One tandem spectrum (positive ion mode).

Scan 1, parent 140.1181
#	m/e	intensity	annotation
1	74.097	32	C4H12N+ (C3H2N2 lost)
2	85.076	2	C4H9N2+ (C3H5N lost)
3	98.071	1	C4H8N3+ (C3H6 lost)
4	99.091	2	C5H11N2+ (C2H3N lost)
5	111.968	2
6	112.039	1
7	114.089	4
8	116.972	7
9	123.092	3	C7H11N2+ (NH3 lost)
10	128.034	2
11	140.118	100	C7H14N3+ (precursor)
Call: Tentatively 2-cyano-N,N-diethylethanimidamide, CCN(CC)C(=N)CC#N (C7H13N3, [M+H]+). Observed at 0.4 min.
Ranked candidates for C7H13N3 [M+H]+: 2-cyano-N,N-diethylethanimidamide, CCN(CC)C(=N)CC#N 64%; not listed 36%

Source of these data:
Source given for the study: environmental samples
Instrument: Q Exactive
Run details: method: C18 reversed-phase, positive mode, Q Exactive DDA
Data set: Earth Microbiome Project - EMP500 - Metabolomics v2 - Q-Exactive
